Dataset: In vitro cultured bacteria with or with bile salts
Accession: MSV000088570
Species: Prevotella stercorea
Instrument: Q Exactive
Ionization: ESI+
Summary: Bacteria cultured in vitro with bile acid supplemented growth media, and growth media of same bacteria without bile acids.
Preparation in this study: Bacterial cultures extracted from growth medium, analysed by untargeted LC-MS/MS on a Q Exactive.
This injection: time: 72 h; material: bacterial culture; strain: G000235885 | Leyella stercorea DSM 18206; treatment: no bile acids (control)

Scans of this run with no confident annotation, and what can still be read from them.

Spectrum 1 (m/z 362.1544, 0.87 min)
70.0291 <18> (C3H4NO+) / 70.0653 <20> (C4H8N+) / 72.0810 <19> (C4H10N+) /
84.0810 <17> (C5H10N+) / 86.0964 <100> (C5H12N+) / 88.0393 <30> (C3H6NO2+) /
129.1026 <18> (C6H13N2O+) / 130.0504 <10> (C5H8NO3+) / 132.1021 <38> (C6H14NO2+) /
143.1182 <11> (C7H15N2O+) / 158.0447 <30> (C6H8NO4+) / 185.0558 <37> (C7H9N2O4+) /
187.1447 <14> (C9H19N2O2+) / 199.1084 <11> (C9H15N2O3+) / 201.1238 <10> (C9H17N2O3+) /
203.0666 <23> (C7H11N2O5+) / 231.0612 <31> (C8H11N2O6+) / 298.1399 <10> (C13H20N3O5+ (loss of CH2O2 + H2O))
Result: Ion C14H24N3O8+, likely [M+H]+ of C14H23N3O8; structure open. Class: Polypeptides.
Candidates for C14H23N3O8 [M+H]+, with the chance of each: Asp-Asp-Ile, CCC(C)C(NC(=O)C(CC(=O)O)NC(=O)C(N)CC(=O)O)C(=O)O 0.15; Asp-Asp-Leu, CC(C)CC(NC(=O)C(CC(=O)O)NC(=O)C(N)CC(=O)O)C(=O)O 0.14; none of these 0.71

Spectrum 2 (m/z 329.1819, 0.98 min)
70.0654 <99> (C4H8N+) / 72.0810 <49> (C4H10N+) / 84.0808 <6> (C5H10N+) /
86.0965 <23> (C5H12N+) / 116.0707 <70> (C5H10NO2+) / 127.0868 <20> (C6H11N2O+) /
129.1023 <7> (C6H13N2O+) / 141.1024 <21> (C7H13N2O+) / 169.0971 <19> (C8H13N2O2+) /
171.1127 <16> (C8H15N2O2+) / 186.1239 <100> (C8H16N3O2+) / 187.1081 <8> (C8H15N2O3+) /
187.1276 <11> / 199.1081 <21> (C9H15N2O3+) / 214.1186 <23> (C9H16N3O3+) /
215.1389 <6> (C10H19N2O3+) / 217.1180 <14> (C9H17N2O4+) / 233.1492 <7> (C10H21N2O4+ (loss of C4H4N2O))
Result: [M+H]+ of C14H24N4O5; a weak lead is Asn-Val-Pro, CC(C)C(NC(=O)C(N)CC(N)=O)C(=O)N1CCCC1C(=O)O or something close to it. Class: Carboxylic acids and derivatives.
Candidates for C14H24N4O5 [M+H]+, with the chance of each: Asn-Val-Pro, CC(C)C(NC(=O)C(N)CC(N)=O)C(=O)N1CCCC1C(=O)O 0.67; none of these 0.33

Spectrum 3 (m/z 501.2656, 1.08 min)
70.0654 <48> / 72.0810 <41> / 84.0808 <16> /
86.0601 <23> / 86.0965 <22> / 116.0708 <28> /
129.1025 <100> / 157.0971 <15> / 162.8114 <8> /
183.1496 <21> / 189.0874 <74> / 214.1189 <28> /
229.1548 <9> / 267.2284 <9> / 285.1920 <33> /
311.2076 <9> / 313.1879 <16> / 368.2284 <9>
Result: By mass alone: 157.0971 C7H13N2O2+, 129.1025 C6H13N2O+, 116.0708 C5H10NO2+, 86.0965 C5H12N+, 86.0601 C4H8NO+, 84.0808 C5H10N+, 72.0810 C4H10N+, 70.0654 C4H8N+. Possible markers: 86.0965 (leucine or isoleucine immonium), 84.0808 (lysine or pipecolate immonium), 70.0654 (proline immonium).

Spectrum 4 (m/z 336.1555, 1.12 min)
70.0654 <29> (C4H8N+) / 72.0811 <14> (C4H10N+) / 84.0808 <14> (C5H10N+) /
86.0602 <25> (C4H8NO+) / 86.0965 <17> (C5H12N+) / 116.0707 <61> (C5H10NO2+) /
120.0810 <100> (C8H10N+) / 127.0504 <40> (C5H7N2O2+) / 129.1025 <14> (C6H13N2O+) /
132.0658 <49> (C5H10NO3+) / 136.0760 <21> (C8H10NO+) / 138.0531 <12> /
145.0611 <11> (C5H9N2O3+) / 166.0864 <54> (C9H12NO2+) / 177.1022 <30> (C10H13N2O+) /
193.0979 <14> (C10H13N2O2+) / 235.1075 <19> (C12H15N2O3+) / 239.1367 <22>
Result: Best ion formula, uncertain: C16H22N3O5+.

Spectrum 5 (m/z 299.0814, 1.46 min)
61.0110 <37> (C2H5S+) / 70.0654 <100> (C4H8N+) / 72.0811 <7> (C4H10N+) /
75.0265 <19> (C3H7S+) / 84.0809 <5> (C5H10N+) / 86.0964 <21> (C5H12N+) /
97.0284 <28> (C5H5O2+) / 103.0211 <5> (C4H7OS+) / 116.0707 <28> (C5H10NO2+) /
129.1023 <6> / 137.0462 <13> (C5H5N4O+) / 141.1024 <25> (C7H13N2O+) /
145.0319 <42> (C6H9O2S+) / 157.1335 <12> / 163.0422 <42> (C6H11O3S+) /
164.0468 <4> / 169.0974 <19> (C8H13N2O2+) / 211.1446 <5>
Result: Tentatively 5'-Methylthioinosine, CSCC1OC(n2cnc3c(=O)[nH]cnc32)C(O)C1O (C11H14N4O4S, [M+H]+). Class: 5'-deoxyribonucleosides.
Candidates for C11H14N4O4S [M+H]+, with the chance of each: 5'-Methylthioinosine, CSCC1OC(n2cnc3c(=O)[nH]cnc32)C(O)C1O 0.67; CSC1OC(Cn2cnc3c(=O)[nH]cnc32)C(O)C1O 0.06; none of these 0.27

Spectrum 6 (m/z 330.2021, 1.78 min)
70.0654 <100> (C4H8N+) / 72.0811 <8> (C4H10N+) / 74.0603 <13> (C3H8NO+) /
84.0809 <7> (C5H10N+) / 86.0965 <66> (C5H12N+) / 101.0710 <16> (C4H9N2O+) /
106.0499 <7> (C3H8NO3+) / 116.0707 <72> (C5H10NO2+) / 120.0809 <7> (C8H10N+) /
132.1019 <13> (C6H14NO2+) / 171.1130 <22> (C8H15N2O2+) / 187.1444 <81> (C9H19N2O2+) /
188.1480 <9> / 199.0717 <25> (C8H11N2O4+) / 199.1079 <14> (C9H15N2O3+) /
215.1391 <19> (C10H19N2O3+) / 233.1494 <17> (C10H21N2O4+ (loss of C5H7NO)) / 330.2021 <10> (C15H28N3O5+ precursor)
Result: Ion C15H28N3O5+, likely [M+H]+ of C15H27N3O5; structure open. Class: Carboxylic acids and derivatives.
Candidates for C15H27N3O5 [M+H]+, with the chance of each: Thr-Ile-Pro, CCC(C)C(NC(=O)C(N)C(C)O)C(=O)N1CCCC1C(=O)O 0.17; Thr-Leu-Pro, CC(C)CC(NC(=O)C(N)C(C)O)C(=O)N1CCCC1C(=O)O 0.09; none of these 0.74

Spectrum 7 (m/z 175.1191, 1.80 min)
55.9348 <5> / 60.0561 <10> / 70.0654 <17> (C4H8N+) /
72.0810 <7> (C4H10N+) / 86.0965 <100> (C5H12N+ (loss of CH3N3O2)) / 87.0999 <7> /
88.9684 <6> / 97.0076 <6> / 106.9920 <14> /
116.0707 <13> (C5H10NO2+ (loss of CH5N3)) / 125.0027 <25> / 128.9510 <22> /
129.1024 <16> / 132.1023 <15> / 135.9456 <10> /
146.9615 <8> / 158.0028 <8> / 175.1190 <14> (C6H15N4O2+ precursor)
Result: Ion C6H15N4O2+, likely [M+H]+ of C6H14N4O2; structure open.
Candidates for C6H14N4O2 [M+H]+, with the chance of each: Arginine, NC(N)=NCCCC(N)C(=O)O 0.35; none of these 0.65

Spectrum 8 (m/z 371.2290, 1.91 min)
70.0654 <11> (C4H8N+) / 72.0811 <5> (C4H10N+) / 84.0445 <33> (C4H6NO+) /
84.0809 <26> (C5H10N+) / 86.0965 <37> (C5H12N+) / 102.0550 <30> (C4H8NO2+) /
129.0660 <20> (C5H9N2O2+) / 129.1024 <100> (C6H13N2O+) / 130.0502 <33> (C5H8NO3+) /
130.1059 <5> / 132.1022 <5> (C6H14NO2+) / 147.0766 <5> (C5H11N2O3+) /
148.0606 <75> (C5H10NO4+) / 197.1289 <52> (C10H17N2O2+) / 222.1240 <8> (C11H16N3O2+) /
240.1342 <24> (C11H18N3O3+) / 258.1454 <6> (C11H20N3O4+) / 371.2289 <16> (C17H31N4O5+ precursor)
Result: Best ion formula, uncertain: C17H31N4O5+.

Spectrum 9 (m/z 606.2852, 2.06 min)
70.0654 <100> (C4H8N+) / 71.0687 <6> / 72.0810 <10> (C4H10N+) /
84.0445 <12> (C4H6NO+) / 84.0808 <18> (C5H10N+) / 86.0602 <24> (C4H8NO+) /
86.0965 <16> (C5H12N+) / 110.0714 <10> (C5H8N3+) / 115.0862 <6> (C5H11N2O+) /
116.0708 <6> (C5H10NO2+) / 127.0868 <18> (C6H11N2O+) / 129.1023 <26> (C6H13N2O+) /
143.0816 <8> (C6H11N2O2+) / 155.0815 <11> (C7H11N2O2+) / 171.0762 <10> (C7H11N2O3+) /
375.2000 <6> / 478.2272 <13> / 606.2853 <14> (C25H41N7NaO9+ precursor)
Result: Ion C25H41N7NaO9+, likely [M+Na]+ of C25H41N7O9; structure open. Class: Polypeptides. This ion alone may not settle the call.

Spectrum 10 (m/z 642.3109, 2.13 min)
70.0654 <100> (C4H8N+) / 72.0810 <11> (C4H10N+) / 86.0601 <54> (C4H8NO+) /
86.0965 <20> (C5H12N+) / 127.0869 <19> (C6H11N2O+) / 129.1025 <15> (C6H13N2O+) /
143.0816 <27> (C6H11N2O2+) / 155.0816 <20> (C7H11N2O2+) / 171.0764 <68> (C7H11N2O3+) /
183.1496 <41> (C10H19N2O+) / 211.1443 <21> (C11H19N2O2+) / 228.0978 <38> (C9H14N3O4+) /
268.1289 <15> (C12H18N3O4+) / 286.1760 <31> (C13H24N3O4+) / 299.1715 <31> (C13H23N4O4+) /
327.1662 <15> (C20H25NOS+•) / 353.2178 <13> (C17H29N4O4+) / 456.2453 <33>
Result: Best ion formula, uncertain: C36H44N5O4S+.

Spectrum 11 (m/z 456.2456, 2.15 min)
70.0654 <100> (C4H8N+) / 72.0810 <30> (C4H10N+) / 84.0445 <9> (C4H6NO+) /
84.0809 <29> (C5H10N+) / 86.0601 <25> (C4H8NO+) / 86.0965 <34> (C5H12N+) /
110.0714 <11> (C5H8N3+) / 116.0707 <33> (C5H10NO2+) / 120.0809 <9> (C8H10N+) /
127.0868 <73> (C6H11N2O+) / 129.1025 <22> (C6H13N2O+) / 143.0818 <10> (C6H11N2O2+) /
155.0816 <36> (C7H11N2O2+) / 171.0767 <23> (C7H11N2O3+) / 173.0922 <14> (C7H13N2O3+) /
286.1395 <33> (C12H20N3O5+) / 287.1430 <7> / 302.1707 <8> (C13H24N3O5+)
Result: Ion C20H34N5O7+, likely [M+H]+ of C20H33N5O7; structure open. Class: Polypeptides. A better scan would help confirm this.
Candidates for C20H33N5O7 [M+H]+, with the chance of each: CC(C)CC(NC(=O)CNC(=O)C1CC(O)CN1C(=O)C1CCCN1C(=O)CN)C(=O)O (in silico) 0.08; CCC(C)C(NC(=O)CNC(=O)C1CC(O)CN1C(=O)C1CCCN1C(=O)CN)C(=O)O (in silico) 0.03; none of these 0.89

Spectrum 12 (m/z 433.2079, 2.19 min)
70.0654 <86> (C4H8N+) / 84.0444 <21> (C4H6NO+) / 86.0601 <35> (C4H8NO+) /
86.0965 <27> (C5H12N+) / 112.0870 <20> (C5H10N3+) / 115.0867 <13> (C5H11N2O+) /
116.0707 <17> (C5H10NO2+) / 120.0810 <47> (C8H10N+) / 143.0818 <14> (C6H11N2O2+) /
166.0864 <26> (C9H12NO2+) / 171.0765 <20> (C7H11N2O3+) / 181.0974 <13> (C9H13N2O2+) /
209.0921 <18> (C10H13N2O3+) / 251.1138 <12> (C11H15N4O3+) / 268.1403 <17> /
286.1511 <100> / 287.1546 <14> / 336.1552 <19> (C16H22N3O5+ (loss of C5H7NO))
Result: Best ion formula, uncertain: C21H29N4O6+.
Candidates for C21H28N4O6 [M+H]+, with the chance of each: O=C(CNC(=O)C1CC(O)CN1C(=O)C1CCCN1)NC(Cc1ccccc1)C(=O)O (in silico) 0.11; none of these 0.89

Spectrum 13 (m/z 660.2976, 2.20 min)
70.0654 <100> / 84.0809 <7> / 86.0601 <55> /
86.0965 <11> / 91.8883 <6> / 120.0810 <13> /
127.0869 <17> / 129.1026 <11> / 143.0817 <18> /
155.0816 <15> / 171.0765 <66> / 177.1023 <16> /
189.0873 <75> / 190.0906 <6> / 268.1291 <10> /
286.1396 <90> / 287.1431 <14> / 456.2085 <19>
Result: By mass alone: 171.0765 C7H11N2O3+, 155.0816 C7H11N2O2+, 143.0817 C6H11N2O2+, 129.1026 C6H13N2O+, 127.0869 C6H11N2O+, 120.0810 C8H10N+, 86.0965 C5H12N+, 86.0601 C4H8NO+, 84.0809 C5H10N+, 70.0654 C4H8N+. Possible markers: 70.0654 (proline immonium). Ranked ion formulas (unconfirmed): C29H46N3O14+ (95% of fragment height).

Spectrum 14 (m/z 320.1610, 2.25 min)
70.0654 <100> (C4H8N+) / 72.0810 <6> (C4H10N+) / 84.0809 <7> (C5H10N+) /
86.0965 <18> (C5H12N+) / 110.0714 <6> (C5H8N3+) / 116.0708 <50> (C5H10NO2+) /
120.0810 <25> (C8H10N+) / 127.0868 <97> (C6H11N2O+) / 128.0901 <9> /
129.1024 <6> (C6H13N2O+) / 155.0816 <51> (C7H11N2O2+) / 166.0864 <6> (C9H12NO2+) /
177.1024 <12> (C10H13N2O+) / 188.0708 <8> (C11H10NO2+) / 208.0970 <9> (C11H14NO3+) /
209.0533 <8> / 263.1386 <9> (C14H19N2O3+ (loss of C2H3NO)) / 320.1606 <6> (C16H22N3O4+ precursor)
Result: [M+H]+ of C16H21N3O4; a weak lead is Gly-Phe-Pro, NCC(=O)NC(Cc1ccccc1)C(=O)N1CCCC1C(=O)O or something close to it.
Candidates for C16H21N3O4 [M+H]+, with the chance of each: Gly-Phe-Pro, NCC(=O)NC(Cc1ccccc1)C(=O)N1CCCC1C(=O)O 0.34; Gly-Pro-Phe, NCC(=O)N1CCCC1C(=O)NC(Cc1ccccc1)C(=O)O 0.15; none of these 0.51

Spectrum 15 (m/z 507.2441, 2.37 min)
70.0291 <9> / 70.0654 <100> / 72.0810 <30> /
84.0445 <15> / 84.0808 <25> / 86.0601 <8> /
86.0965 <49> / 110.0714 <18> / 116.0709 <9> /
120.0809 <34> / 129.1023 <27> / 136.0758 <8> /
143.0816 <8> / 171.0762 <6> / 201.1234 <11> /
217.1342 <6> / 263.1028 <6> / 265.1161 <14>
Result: By mass alone: 171.0762 C7H11N2O3+, 143.0816 C6H11N2O2+, 136.0758 C8H10NO+, 129.1023 C6H13N2O+, 120.0809 C8H10N+, 116.0709 C5H10NO2+, 110.0714 C5H8N3+, 86.0965 C5H12N+, 86.0601 C4H8NO+, 84.0808 C5H10N+, 84.0445 C4H6NO+, 72.0810 C4H10N+, 70.0654 C4H8N+, 70.0291 C3H4NO+. Possible markers: 120.0809 (phenylalanine immonium), 110.0714 (histidine immonium), 86.0965 (leucine or isoleucine immonium).

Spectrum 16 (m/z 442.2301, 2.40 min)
70.0654 <89> (C4H8N+) / 72.0811 <25> (C4H10N+) / 84.0445 <46> (C4H6NO+) /
84.0808 <25> (C5H10N+) / 86.0965 <100> (C5H12N+) / 101.0710 <52> (C4H9N2O+) /
120.0810 <17> (C8H10N+) / 127.0866 <15> (C6H11N2O+) / 129.1024 <49> (C6H13N2O+) /
132.1021 <17> (C6H14NO2+) / 136.0760 <31> (C8H10NO+) / 155.0816 <66> (C7H11N2O2+) /
169.1337 <13> (C9H17N2O+) / 183.0766 <21> (C8H11N2O3+) / 197.1289 <24> (C10H17N2O2+) /
242.1498 <13> (C11H20N3O3+) / 243.1336 <16> (C11H19N2O4+) / 311.1352 <27> (C13H19N4O5+)
Result: Best ion formula, uncertain: C19H32N5O7+.

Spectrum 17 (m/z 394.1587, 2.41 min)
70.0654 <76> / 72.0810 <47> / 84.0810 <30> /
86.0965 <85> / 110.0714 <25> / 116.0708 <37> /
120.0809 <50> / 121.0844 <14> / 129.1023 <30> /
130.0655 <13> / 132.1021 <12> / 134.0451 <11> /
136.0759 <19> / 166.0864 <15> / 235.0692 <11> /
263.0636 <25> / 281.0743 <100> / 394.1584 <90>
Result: Ranked ion formulas (unconfirmed): C22H24N3O2S+ (91% of fragment height). If right, neutral C22H23N3O2S, [M+H]+. If C22H24N3O2S+: peaks explained: 281.0743 C16H13N2OS+, 263.0636 C16H11N2S+, 166.0864 C9H12NO2+, 136.0759 C8H10NO+, 132.1021 C6H14NO2+, 130.0655 C9H8N+, 129.1023 C6H13N2O+, 120.0809 C8H10N+, 116.0708 C5H10NO2+, 110.0714 C5H8N3+, 86.0965 C5H12N+, 84.0810 C5H10N+, 72.0810 C4H10N+, 70.0654 C4H8N+.

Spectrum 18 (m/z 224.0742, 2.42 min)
58.9955 <4> / 76.0218 <4> / 86.9901 <3> /
91.8889 <3> / 105.0006 <4> / 113.9638 <3> /
120.0809 <45> (C8H10N+) / 121.0842 <3> / 135.0265 <100> (C8H7S+ (loss of C3H7NO2)) /
136.0301 <7> / 137.9646 <4> / 141.9588 <3> /
155.9747 <4> / 161.0418 <5> (C10H9S+ (loss of CH5NO2)) / 178.0684 <6> (C10H12NS+ (loss of CH2O2)) /
200.9726 <4> / 207.0476 <4> / 224.0740 <14> (C11H14NO2S+ precursor)
Result: Tentatively 2-benzyl-1,3-thiazolidine-4-carboxylic acid, O=C(O)C1CSC(Cc2ccccc2)N1 (C11H13NO2S, [M+H]+). Class: Carboxylic acids and derivatives.
Candidates for C11H13NO2S [M+H]+, with the chance of each: 2-benzyl-1,3-thiazolidine-4-carboxylic acid, O=C(O)C1CSC(Cc2ccccc2)N1 0.67; 2-(4-methylphenyl)-1,3-thiazolidine-4-carboxylic acid, Cc1ccc(C2NC(C(=O)O)CS2)cc1 0.04; none of these 0.29

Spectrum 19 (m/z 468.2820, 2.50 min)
70.0654 <100> (C4H8N+) / 72.0811 <29> (C4H10N+) / 84.0446 <14> (C4H6NO+) /
84.0809 <30> (C5H10N+) / 86.0601 <10> (C4H8NO+) / 86.0965 <74> (C5H12N+) /
91.8899 <12> / 110.0715 <15> (C5H8N3+) / 116.0707 <70> (C5H10NO2+) /
120.0810 <14> (C8H10N+) / 129.1026 <41> (C6H13N2O+) / 136.0761 <18> (C8H10NO+) /
166.0863 <12> (C9H12NO2+) / 169.1337 <45> (C9H17N2O+) / 173.0928 <8> (C7H13N2O3+) /
181.0976 <9> (C9H13N2O2+) / 197.1290 <40> (C10H17N2O2+) / 229.1544 <12> (C11H21N2O3+)
Result: Best ion formula, uncertain: C22H38N5O6+.

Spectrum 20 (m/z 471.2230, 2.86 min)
70.0654 <49> (C4H8N+) / 72.0810 <10> (C4H10N+) / 84.0445 <10> (C4H6NO+) /
84.0809 <6> (C5H10N+) / 86.0965 <70> (C5H12N+) / 102.0550 <23> (C4H8NO2+) /
116.0707 <100> (C5H10NO2+) / 120.0810 <79> (C8H10N+) / 121.0843 <6> /
132.1021 <12> (C6H14NO2+) / 181.0972 <9> (C9H13N2O2+) / 183.1131 <23> (C9H15N2O2+) /
197.1288 <11> (C10H17N2O2+) / 201.1240 <11> (C9H17N2O3+) / 211.1082 <14> (C10H15N2O3+) /
243.1335 <16> (C11H19N2O4+) / 263.1389 <35> (C14H19N2O3+) / 314.2074 <7>
Result: Ion C24H31N4O6+, likely [M+H]+ of C24H30N4O6; structure open. Class: Polypeptides.
Candidates, with the chance of each: O=C1CCC(C(=O)N2CCCC2C(=O)NC(Cc2ccccc2)C(=O)N2CCCC2C(=O)O)N1 as [M+H]+ (in silico) 0.07; O=C1CCC(C(=O)N2CCCC2C(=O)N2CCCC2C(=O)NC(Cc2ccccc2)C(=O)O)N1 as [M+H]+ (in silico) 0.05; NC(CCC(=O)O)C(=O)N1CCCC1C(=O)NC(Cc1ccccc1)C(=O)N1CCCC1C(=O)O as [M+H-H2O]+ (in silico) 0.03; none of these 0.85

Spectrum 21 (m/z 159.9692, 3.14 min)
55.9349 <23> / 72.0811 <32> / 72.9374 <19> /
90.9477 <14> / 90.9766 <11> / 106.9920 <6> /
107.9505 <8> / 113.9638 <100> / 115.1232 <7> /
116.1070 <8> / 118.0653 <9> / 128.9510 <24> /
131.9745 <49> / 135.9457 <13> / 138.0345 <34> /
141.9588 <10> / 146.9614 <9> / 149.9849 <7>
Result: Reads as inorganic or metal-containing ion.

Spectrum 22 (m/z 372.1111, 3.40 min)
53.0699 <6> / 57.0425 <6> / 73.9619 <6> /
86.0966 <21> (C5H12N+) / 90.9769 <25> / 91.8904 <7> /
128.0361 <6> / 130.0654 <100> (C9H8N+) / 139.0790 <8> /
145.0975 <7> (C6H13N2O2+) / 192.0044 <7> / 232.0726 <11> (C11H10N3O3+) /
298.8252 <10> / 310.0251 <8> / 327.1458 <9> /
348.3371 <8> / 355.1397 <17>
Result: Best ion formula, uncertain: C19H19ClN3O3+.

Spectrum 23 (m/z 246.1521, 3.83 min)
58.9954 <11> (C2H3S+) / 64.9778 <10> / 67.0546 <27> (C5H7+) /
69.0702 <23> (C5H9+) / 76.0218 <15> (C2H6NS+) / 81.0701 <37> (C6H9+) /
83.0856 <13> (C6H11+) / 86.0966 <11> (C5H12N+) / 87.0264 <28> (C4H7S+) /
101.0420 <14> (C5H9S+) / 116.0531 <9> (C5H10NS+) / 124.0872 <36> /
142.1592 <74> (C9H20N+) / 181.1781 <9> / 200.1474 <23> (C11H22NS+ (loss of CH2O2)) /
227.1835 <25> / 229.1257 <81> (C12H21O2S+ (loss of NH3)) / 246.1522 <100> (C12H24NO2S+ precursor)
Result: Tentatively 2-octyl-1,3-thiazolidine-4-carboxylic acid, CCCCCCCCC1NC(C(=O)O)CS1 (C12H23NO2S, [M+H]+). Class: Carboxylic acids and derivatives.
Candidates for C12H23NO2S [M+H]+, with the chance of each: 2-octyl-1,3-thiazolidine-4-carboxylic acid, CCCCCCCCC1NC(C(=O)O)CS1 0.65; 2-heptyl-2-methyl-1,3-thiazolidine-4-carboxylic acid, CCCCCCCC1(C)NC(C(=O)O)CS1 0.03; none of these 0.32

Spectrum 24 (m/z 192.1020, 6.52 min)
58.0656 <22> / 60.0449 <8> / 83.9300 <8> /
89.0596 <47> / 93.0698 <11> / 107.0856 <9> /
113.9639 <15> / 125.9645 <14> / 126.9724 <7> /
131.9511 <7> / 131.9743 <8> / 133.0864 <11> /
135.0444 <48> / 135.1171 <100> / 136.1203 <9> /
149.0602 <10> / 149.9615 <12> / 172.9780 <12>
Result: By mass alone: 107.0856 C8H11+, 93.0698 C7H9+, 60.0449 C2H6NO+, 58.0656 C3H8N+.

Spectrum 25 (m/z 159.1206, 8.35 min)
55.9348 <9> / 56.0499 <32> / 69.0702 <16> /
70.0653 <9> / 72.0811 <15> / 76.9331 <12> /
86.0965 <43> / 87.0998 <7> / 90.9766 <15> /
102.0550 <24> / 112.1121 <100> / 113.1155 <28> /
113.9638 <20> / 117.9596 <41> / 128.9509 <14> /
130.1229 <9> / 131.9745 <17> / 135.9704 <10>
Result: Ion C8H16NO2+, likely [M+H]+ of C8H15NO2; structure open. Class: Carboxylic acids and derivatives. What was isolated is the M+1 isotope of that ion.

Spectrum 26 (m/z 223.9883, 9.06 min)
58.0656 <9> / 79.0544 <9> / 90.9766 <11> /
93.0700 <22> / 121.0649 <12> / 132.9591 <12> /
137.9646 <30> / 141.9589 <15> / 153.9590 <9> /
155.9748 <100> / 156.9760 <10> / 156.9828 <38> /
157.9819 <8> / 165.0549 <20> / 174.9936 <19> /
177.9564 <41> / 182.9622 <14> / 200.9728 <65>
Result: Reads as inorganic or metal-containing ion.
